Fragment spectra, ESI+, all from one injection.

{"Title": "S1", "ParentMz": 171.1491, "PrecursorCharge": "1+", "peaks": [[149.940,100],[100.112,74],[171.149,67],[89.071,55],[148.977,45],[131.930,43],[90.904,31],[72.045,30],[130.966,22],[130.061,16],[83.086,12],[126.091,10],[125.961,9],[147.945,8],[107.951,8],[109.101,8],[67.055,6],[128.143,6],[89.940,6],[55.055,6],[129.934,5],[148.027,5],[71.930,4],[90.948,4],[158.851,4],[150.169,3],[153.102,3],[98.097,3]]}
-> Best ion formula, uncertain: C9H19N2O+. Some main peaks are unassigned, so the spectrum may be mixed. RT = 6.4 min

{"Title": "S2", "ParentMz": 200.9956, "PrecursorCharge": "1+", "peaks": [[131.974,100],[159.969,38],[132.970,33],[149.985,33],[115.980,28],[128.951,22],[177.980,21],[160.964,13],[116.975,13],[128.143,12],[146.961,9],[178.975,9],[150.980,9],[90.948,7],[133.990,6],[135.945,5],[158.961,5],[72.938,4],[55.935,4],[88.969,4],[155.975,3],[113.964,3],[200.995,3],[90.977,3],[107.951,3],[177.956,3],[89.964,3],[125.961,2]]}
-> Reads as inorganic or metal-containing ion. Confidence 0.80. RT = 6.4 min

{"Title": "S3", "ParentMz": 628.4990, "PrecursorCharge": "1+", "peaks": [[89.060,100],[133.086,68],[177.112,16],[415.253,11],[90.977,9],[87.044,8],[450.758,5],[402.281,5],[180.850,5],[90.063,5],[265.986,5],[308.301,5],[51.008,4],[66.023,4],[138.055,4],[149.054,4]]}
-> [M+NH4]+ of C32H66O10; a weak lead is CCCCCCCCCCCCCCOCCOCCOCCOCCOCCOCCOCCOCCOCCO or something close to it. Confidence 0.64. RT = 6.4 min.
Chance of each structure for C32H66O10 [M+NH4]+: CCCCCCCCCCCCCCOCCOCCOCCOCCOCCOCCOCCOCCOCCO: 0.64; none of these: 0.36
Peak assignments: 51.008: H3O3+; 87.044: C4H7O2+; 89.060: C4H9O2+; 133.086: C6H13O3+; 177.112: C8H17O4+; 415.253: C18H39O10+

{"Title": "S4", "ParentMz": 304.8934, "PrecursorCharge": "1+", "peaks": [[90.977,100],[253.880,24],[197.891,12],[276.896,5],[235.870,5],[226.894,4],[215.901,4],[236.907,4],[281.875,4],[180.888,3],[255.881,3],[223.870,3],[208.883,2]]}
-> Reads as inorganic or metal-containing ion. Confidence 0.80. RT = 6.5 min

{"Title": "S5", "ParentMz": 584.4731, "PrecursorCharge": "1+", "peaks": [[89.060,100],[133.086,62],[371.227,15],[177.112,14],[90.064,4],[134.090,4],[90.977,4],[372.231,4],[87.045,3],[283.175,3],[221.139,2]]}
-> [M+NH4]+ of C30H62O9; a weak lead is CCCCCCCCCCCCCCOCCOCCOCCOCCOCCOCCOCCOCCO or something close to it. Class: Organooxygen compounds. Confidence 0.59. RT = 6.5 min.
Chance of each structure for C30H62O9 [M+NH4]+: CCCCCCCCCCCCCCOCCOCCOCCOCCOCCOCCOCCOCCO: 0.59; none of these: 0.41
Peak assignments: 89.060: C4H9O2+; 133.086: C6H13O3+; 177.112: C8H17O4+; 371.227: C16H35O9+

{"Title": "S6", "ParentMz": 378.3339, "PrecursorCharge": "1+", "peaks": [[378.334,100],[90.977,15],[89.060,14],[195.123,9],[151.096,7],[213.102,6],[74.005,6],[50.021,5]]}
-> Composition C22H45NNaO2+; not identified further. This ion alone may not settle the call. RT = 6.5 min

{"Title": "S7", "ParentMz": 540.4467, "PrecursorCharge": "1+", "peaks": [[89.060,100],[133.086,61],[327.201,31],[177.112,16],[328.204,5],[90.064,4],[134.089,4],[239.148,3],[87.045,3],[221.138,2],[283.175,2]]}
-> [M+NH4]+ of C28H58O8; a weak lead is CCCCCCCCCCCCCCOCCOCCOCCOCCOCCOCCOCCO or something close to it. Confidence 0.60. RT = 6.5 min.
Chance of each structure for C28H58O8 [M+NH4]+: CCCCCCCCCCCCCCOCCOCCOCCOCCOCCOCCOCCO: 0.60; none of these: 0.40
Peak assignments: 327.201: C14H31O8+

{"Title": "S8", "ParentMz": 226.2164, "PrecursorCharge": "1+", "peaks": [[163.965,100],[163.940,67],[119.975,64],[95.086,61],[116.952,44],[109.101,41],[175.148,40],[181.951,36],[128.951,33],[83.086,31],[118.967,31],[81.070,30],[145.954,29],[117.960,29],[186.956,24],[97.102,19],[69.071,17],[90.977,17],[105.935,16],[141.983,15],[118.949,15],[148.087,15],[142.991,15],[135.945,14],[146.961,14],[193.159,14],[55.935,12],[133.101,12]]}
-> Best ion formula, uncertain: C14H28NO+. This spectrum alone may not be enough to confirm it. Some main peaks are unassigned, so the spectrum may be mixed. RT = 6.5 min

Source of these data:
Species: Homo sapiens
Acquired on: Q Exactive
Sample: material: blood plasma
Dataset: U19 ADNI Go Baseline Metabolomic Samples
